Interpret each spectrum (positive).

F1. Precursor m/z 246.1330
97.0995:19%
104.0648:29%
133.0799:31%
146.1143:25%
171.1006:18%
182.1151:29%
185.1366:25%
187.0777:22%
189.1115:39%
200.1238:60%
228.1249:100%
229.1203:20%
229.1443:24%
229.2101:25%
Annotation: C11H20NO5+; most likely C11H19NO5 as [M+H]+. No structure assigned. It comes off at 158 s.

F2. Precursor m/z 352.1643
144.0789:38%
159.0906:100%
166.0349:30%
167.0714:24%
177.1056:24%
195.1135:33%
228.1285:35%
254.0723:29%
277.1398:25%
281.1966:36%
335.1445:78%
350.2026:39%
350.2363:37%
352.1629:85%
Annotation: [M+H]+ of C20H21N3O3; a weak lead is Trp-Phe, NC(Cc1c[nH]c2ccccc12)C(=O)NC(Cc1ccccc1)C(=O)O or something close to it. It comes off at 182 s.

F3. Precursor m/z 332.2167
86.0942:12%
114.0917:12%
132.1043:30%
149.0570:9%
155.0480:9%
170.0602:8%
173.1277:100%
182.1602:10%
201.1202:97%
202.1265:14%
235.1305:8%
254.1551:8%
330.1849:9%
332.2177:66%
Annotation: Ion formula probably C15H30N3O5+. It comes off at 159 s.

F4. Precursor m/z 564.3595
86.0981:4%
133.0863:19% <C6H13O3+ from *CCOCCOCCO>
159.0816:4%
177.1090:8%
194.1167:4% <C11H16NO2+>
199.1881:4%
272.1166:5%
283.1783:5%
319.1293:4%
367.1884:4%
547.3344:35% <C24H51O13+>
548.3372:19%
559.2205:4%
564.3599:100% <C24H54NO13+ precursor>
Annotation: [M+NH4]+ of C24H50O13, probably dodecaethylene glycol, OCCOCCOCCOCCOCCOCCOCCOCCOCCOCCOCCOCCO. Likely class: Organooxygen compounds. This scan alone may not settle the call. (p = 0.80). It comes off at 170 s.
Chance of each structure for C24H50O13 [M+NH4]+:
  dodecaethylene glycol, OCCOCCOCCOCCOCCOCCOCCOCCOCCOCCOCCOCCO, p=80%
  something else, p=20%

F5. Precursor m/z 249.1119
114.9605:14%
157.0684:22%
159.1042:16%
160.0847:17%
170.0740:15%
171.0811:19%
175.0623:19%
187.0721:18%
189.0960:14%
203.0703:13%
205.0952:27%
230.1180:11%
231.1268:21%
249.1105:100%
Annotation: Ion formula C14H17O4+; adduct and structure open. This scan alone may not settle the call. It comes off at 168 s.

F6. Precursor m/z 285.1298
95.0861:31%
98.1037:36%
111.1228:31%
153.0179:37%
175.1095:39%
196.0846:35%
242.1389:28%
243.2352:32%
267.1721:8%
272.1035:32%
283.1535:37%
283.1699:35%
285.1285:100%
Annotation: Ion formula C12H22NaO6+; adduct and structure open. This ion alone may not settle the call. It comes off at 175 s.

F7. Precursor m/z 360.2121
88.0378:19%
132.0962:23%
160.1310:16%
201.1239:73% <C9H17N2O3+>
213.1232:26% <C10H17N2O3+>
213.1591:17% <C11H21N2O2+>
228.1338:23% <C10H18N3O3+>
229.1165:100% <C10H17N2O4+>
247.0161:17%
249.1198:16%
250.0848:16%
285.1300:18%
287.1155:22%
342.2271:19%
Annotation: Ion formula probably C16H30N3O6+. (p = 0.60). It comes off at 160 s.

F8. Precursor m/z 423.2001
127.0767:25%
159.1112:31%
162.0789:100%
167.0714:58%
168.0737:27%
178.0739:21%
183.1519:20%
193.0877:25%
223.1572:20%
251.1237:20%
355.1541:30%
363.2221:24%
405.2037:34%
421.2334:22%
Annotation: Ion formula probably C22H31O8+. This scan alone may not settle the call. Some main peaks are unassigned, so the spectrum may be mixed. It comes off at 182 s.

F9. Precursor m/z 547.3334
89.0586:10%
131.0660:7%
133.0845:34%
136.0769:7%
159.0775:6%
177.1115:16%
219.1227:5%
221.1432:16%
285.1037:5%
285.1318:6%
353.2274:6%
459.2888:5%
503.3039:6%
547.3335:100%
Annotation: Ion formula C24H51O13+; adduct and structure open. This scan alone may not settle the call. It comes off at 172 s.

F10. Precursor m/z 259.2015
87.0922:3% <C4H11N2+>
158.1802:4%
160.1330:46% <C8H18NO2+>
161.1351:17%
185.1235:7%
185.1616:6%
194.1215:3%
196.1362:4%
197.1193:3%
223.1393:3%
241.1055:3%
242.1388:4%
243.1431:3%
259.2009:100% <C13H27N2O3+ precursor>
Annotation: C13H27N2O3+; most likely C13H26N2O3 as [M+H]+. No structure assigned. Likely class: Carboxylic acids and derivatives. This scan alone may not settle the call. (p = 0.91). It comes off at 181 s.

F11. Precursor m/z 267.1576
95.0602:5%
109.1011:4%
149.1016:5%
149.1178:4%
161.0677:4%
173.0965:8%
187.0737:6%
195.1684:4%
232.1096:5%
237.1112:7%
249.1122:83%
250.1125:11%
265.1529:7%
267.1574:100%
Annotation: Ion formula probably C15H23O4+. This scan alone may not settle the call. It comes off at 173 s.

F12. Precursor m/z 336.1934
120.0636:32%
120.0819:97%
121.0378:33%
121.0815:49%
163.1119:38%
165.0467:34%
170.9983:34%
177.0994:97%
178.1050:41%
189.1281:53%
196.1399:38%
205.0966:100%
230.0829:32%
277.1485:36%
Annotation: Ion formula probably C17H26N3O4+. This ion alone may not settle the call. It comes off at 172 s.

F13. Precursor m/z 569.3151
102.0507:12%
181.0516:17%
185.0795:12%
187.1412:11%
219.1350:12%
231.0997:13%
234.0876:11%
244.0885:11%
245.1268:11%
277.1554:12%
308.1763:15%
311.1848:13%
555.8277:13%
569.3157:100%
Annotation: Ion formula probably C24H50NaO13+. This ion alone may not settle the call. It comes off at 173 s.

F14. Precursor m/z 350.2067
100.0474:11%
109.0635:10%
120.0808:17% <C8H10N+>
143.1121:11%
166.0851:17% <C9H12NO2+>
170.0797:9% <C8H12NO3+>
173.1224:11%
185.1284:100% <C9H17N2O2+>
192.0684:9%
202.1075:11% <C9H16NO4+>
242.0763:10%
254.0744:12%
348.2362:13%
350.2041:21% <C18H28N3O4+ precursor>
Annotation: Ion formula probably C18H28N3O4+. (p = 0.63). It comes off at 165 s.

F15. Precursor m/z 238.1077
120.0813:19% <C8H10N+>
166.0870:17% <C9H12NO2+>
192.1020:100% <C11H14NO2+>
193.1054:6%
220.0947:5% <C12H14NO3+>
238.1078:39% <C12H16NO4+ precursor>
Annotation: [M+H]+ of C12H15NO4; best candidate, uncertain: N-lactoyl-phenylalanine, CC(O)C(=O)NC(Cc1ccccc1)C(=O)O. Likely class: Carboxylic acids and derivatives. (p = 0.61). It comes off at 165 s.
Chance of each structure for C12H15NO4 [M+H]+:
  N-lactoyl-phenylalanine, CC(O)C(=O)NC(Cc1ccccc1)C(=O)O, p=61%
  3-hydroxypropionyl phenylalanine, O=C(CCO)NC(Cc1ccccc1)C(=O)O, p=7%
  something else, p=32%

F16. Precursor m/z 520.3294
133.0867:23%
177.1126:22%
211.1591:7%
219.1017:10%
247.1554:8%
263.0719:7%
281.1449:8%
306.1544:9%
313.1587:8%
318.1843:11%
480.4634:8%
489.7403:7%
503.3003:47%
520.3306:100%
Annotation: Ion formula probably C22H50NO12+. This scan alone may not settle the call. It comes off at 164 s.

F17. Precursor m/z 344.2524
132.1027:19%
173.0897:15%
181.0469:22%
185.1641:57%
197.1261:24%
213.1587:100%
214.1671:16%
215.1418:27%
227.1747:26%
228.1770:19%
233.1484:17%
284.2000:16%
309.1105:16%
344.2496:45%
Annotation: Small ions: 132.1027 C6H14NO2+. Tentative formulas, best first: C17H34N3O4+, score 0.14. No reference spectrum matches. It comes off at 163 s.

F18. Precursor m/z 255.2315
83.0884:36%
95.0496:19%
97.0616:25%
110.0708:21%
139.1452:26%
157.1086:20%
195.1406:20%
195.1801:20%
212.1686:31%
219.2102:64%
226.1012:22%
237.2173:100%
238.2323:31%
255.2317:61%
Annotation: C16H31O2+; most likely C16H30O2 as [M+H]+. No structure assigned. Some main peaks are unassigned, so the spectrum may be mixed. It comes off at 173 s.

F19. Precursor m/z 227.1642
95.0819:25%
99.0446:23% <C5H7O2+>
99.0791:33% <C6H11O+>
123.0848:22%
127.0769:25%
127.1108:100% <C8H15O+>
149.1322:21% <C11H17+>
167.0722:20%
169.1201:19%
172.1362:27%
192.1449:18%
209.1151:25%
209.1547:83% <C13H21O2+>
227.1618:67% <C13H23O3+ precursor>
Annotation: C13H23O3+; most likely C13H22O3 as [M+H]+. No structure assigned. (p = 0.72). It comes off at 178 s.
Chance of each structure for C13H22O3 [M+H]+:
  CCC(=O)C(C)C1OC2(C)CCC(O2)C1C, p=5%
  Boscialin, CC(=O)C=CC1(O)C(C)CC(O)CC1(C)C, p=4%
  CCC1(C)OC2OC(C)(C)C(C)(C)C2C1=O, p=3%
  CC12CCC(O)C(C)(C)C13CCC(C2)OO3, p=3%
  something else, p=85%

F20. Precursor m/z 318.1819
132.0853:8%
133.0838:21%
136.0804:8%
144.0844:6%
159.0918:62% <C10H11N2+>
161.1021:8%
170.0591:13% <C11H8NO+>
177.1118:14%
185.0670:7%
264.1840:9%
272.1801:8%
301.1578:100%
302.1587:7%
318.1818:52% <C17H24N3O3+ precursor>
Annotation: C17H24N3O3+; most likely C17H23N3O3 as [M+H]+. No structure assigned. Likely class: Carboxylic acids and derivatives. (p = 0.84). It comes off at 173 s.
Chance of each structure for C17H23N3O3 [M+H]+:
  tryptophylisoleucine, CCC(C)C(NC(=O)C(N)Cc1c[nH]c2ccccc12)C(=O)O, p=38%
  CC(C)CC(NC(=O)C(N)Cc1c[nH]c2ccccc12)C(=O)O, p=22%
  something else, p=40%

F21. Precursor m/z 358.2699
86.1009:11%
159.1124:11% <C7H15N2O2+>
199.1779:48%
200.1828:9%
227.1756:100% <C12H23N2O2+>
228.1797:37%
243.1377:8%
245.1848:24% <C12H25N2O3+>
297.0753:8%
310.2234:8%
311.6871:10%
340.2601:9% <C18H34N3O3+>
356.2117:9%
358.2679:46% <C18H36N3O4+ precursor>
Annotation: Ion formula probably C18H36N3O4+. (p = 0.63). It comes off at 181 s.
Chance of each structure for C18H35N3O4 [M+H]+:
  Leu-leu-leu, CC(C)CC(N)C(=O)NC(CC(C)C)C(=O)NC(CC(C)C)C(=O)O, p=10%
  Ile-Ile-Ile, CCC(C)C(N)C(=O)NC(C(=O)NC(C(=O)O)C(C)CC)C(C)CC, p=5%
  Leu-Ile-Ile, CCC(C)C(NC(=O)C(NC(=O)C(N)CC(C)C)C(C)CC)C(=O)O, p=5%
  Ile-Leu-Leu, CCC(C)C(N)C(=O)NC(CC(C)C)C(=O)NC(CC(C)C)C(=O)O, p=4%
  Leu-Leu-Ile, CCC(C)C(NC(=O)C(CC(C)C)NC(=O)C(N)CC(C)C)C(=O)O, p=4%
  something else, p=72%

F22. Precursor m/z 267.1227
131.0823:7%
159.0833:4%
161.0935:5%
172.0510:4%
175.0741:4% <C11H11O2+>
187.0735:5%
189.0949:6%
204.0769:6%
205.0832:6%
219.0982:8%
231.1010:4% <C14H15O3+>
237.2331:4%
249.1109:100% <C14H17O4+>
250.1169:23%
Annotation: C14H19O5+; most likely C14H18O5 as [M+H]+. No structure assigned. This scan alone may not settle the call. (p = 0.74). It comes off at 162 s.

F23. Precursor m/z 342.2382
86.0989:38%
182.0606:20% <C12H8NO+>
183.1498:96% <C10H19N2O+>
184.1537:19%
185.1253:33%
185.1645:34% <C10H21N2O+>
199.1834:38%
211.1432:66% <C11H19N2O2+>
212.1429:31% <C15H18N+>
213.1583:87% <C11H21N2O2+>
227.1717:25%
229.1524:62% <C11H21N2O3+>
245.1888:22%
342.2407:100% <C17H32N3O4+ precursor>
Annotation: C17H32N3O4+; most likely C17H31N3O4 as [M+H]+. No structure assigned. (p = 0.81). It comes off at 161 s.
Chance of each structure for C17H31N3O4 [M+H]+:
  Pro-Ile-Ile, CCC(C)C(NC(=O)C(NC(=O)C1CCCN1)C(C)CC)C(=O)O, p=10%
  diprotin A, CCC(C)C(N)C(=O)N1CCCC1C(=O)NC(C(=O)O)C(C)CC, p=9%
  Pro-Leu-Ile, CCC(C)C(NC(=O)C(CC(C)C)NC(=O)C1CCCN1)C(=O)O, p=6%
  something else, p=75%

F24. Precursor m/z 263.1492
90.0559:12%
101.0599:14% <C5H9O2+>
125.0959:15% <C8H13O+>
171.1029:12%
173.0551:10%
187.1490:11%
189.1103:32% <C9H17O4+>
199.1324:11% <C11H19O3+>
202.1048:12%
205.0809:10%
210.1474:10%
227.1295:66%
245.1360:100% <C12H21O5+>
246.1354:22%
Annotation: Tentatively the lipid MG 9:1;O2 (C12H22O6, [M+H]+). (p = 0.57). It comes off at 179 s.

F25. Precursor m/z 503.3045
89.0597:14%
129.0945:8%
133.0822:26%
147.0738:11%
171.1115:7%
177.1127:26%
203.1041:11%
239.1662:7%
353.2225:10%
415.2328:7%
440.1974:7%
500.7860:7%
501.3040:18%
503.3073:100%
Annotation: Ion formula C22H47O12+; adduct and structure open. This scan alone may not settle the call. It comes off at 164 s.

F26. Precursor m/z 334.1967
129.0688:19% <C10H9+>
160.1341:100% <C8H18NO2+>
173.1260:15%
174.1337:15%
175.0706:39% <C6H11N2O4+>
183.1094:16%
201.1261:26%
213.1610:10% <C11H21N2O2+>
219.1382:21%
223.1686:10%
247.1674:31%
316.1912:19%
332.2119:16%
334.1985:46% <C14H28N3O6+ precursor>
Annotation: C14H28N3O6+; most likely C14H27N3O6 as [M+H]+. No structure assigned. Likely class: Polypeptides. This scan alone may not settle the call. (p = 0.93). It comes off at 158 s.
Chance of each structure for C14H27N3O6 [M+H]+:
  CCOC(=O)C(CC(C)C)NC(=O)C(CO)NC(=O)C(N)CO (in silico), p=11%
  something else, p=89%

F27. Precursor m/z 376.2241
86.0985:34%
104.0494:23% <C7H6N+>
110.0607:25% <C6H8NO+>
183.1474:49% <C10H19N2O+>
197.1250:45%
201.0967:31%
207.0701:29%
217.1342:39%
218.1386:29% <C10H20NO4+>
245.1324:53% <C11H21N2O2S+>
263.1385:65%
311.1882:23%
374.2086:30%
376.2255:100% <C17H34N3O4S+ precursor>
Annotation: Ion formula probably C17H34N3O4S+. This scan alone may not settle the call. (p = 0.77). It comes off at 173 s.
Chance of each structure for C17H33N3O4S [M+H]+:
  Met-Ile-Ile, CCC(C)C(NC(=O)C(NC(=O)C(N)CCSC)C(C)CC)C(=O)O, p=10%
  Met-Ile-Leu, CCC(C)C(NC(=O)C(N)CCSC)C(=O)NC(CC(C)C)C(=O)O, p=5%
  Leu-Met-Ile, CCC(C)C(NC(=O)C(CCSC)NC(=O)C(N)CC(C)C)C(=O)O, p=5%
  Ile-Met-Leu, CCC(C)C(N)C(=O)NC(CCSC)C(=O)NC(CC(C)C)C(=O)O, p=4%
  Ile-Met-Ile, CCC(C)C(N)C(=O)NC(CCSC)C(=O)NC(C(=O)O)C(C)CC, p=4%
  something else, p=72%

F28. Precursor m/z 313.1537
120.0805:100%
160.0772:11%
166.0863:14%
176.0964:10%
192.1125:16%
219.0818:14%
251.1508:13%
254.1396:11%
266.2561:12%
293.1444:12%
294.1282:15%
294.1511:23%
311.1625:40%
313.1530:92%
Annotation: [M+H]+ of C18H20N2O3; a weak lead is Phe-Phe, NC(Cc1ccccc1)C(=O)NC(Cc1ccccc1)C(=O)O or something close to it. It comes off at 165 s.

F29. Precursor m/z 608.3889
110.0704:4%
133.0881:12%
177.1118:9% <C8H17O4+>
221.1471:4%
223.1031:3%
240.1343:5%
286.1809:3% <C18H24NO2+>
299.2031:4%
324.0768:3% <C7H18NO13+>
479.1859:3%
591.3557:21% <C26H55O14+>
592.3500:5% <C25H54NO14+>
606.3137:4%
608.3853:100% <C26H58NO14+ precursor>
Annotation: Ion formula probably C26H58NO14+. This scan alone may not settle the call. (p = 0.89). It comes off at 176 s.

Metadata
Organism or sample type: Homo sapiens
MS platform: maXis
Preparation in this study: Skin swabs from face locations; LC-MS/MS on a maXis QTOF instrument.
Sample: treatment: Colgate facial cleanser; material: facial skin swab; time: day 14, 0 hours after use
Dataset: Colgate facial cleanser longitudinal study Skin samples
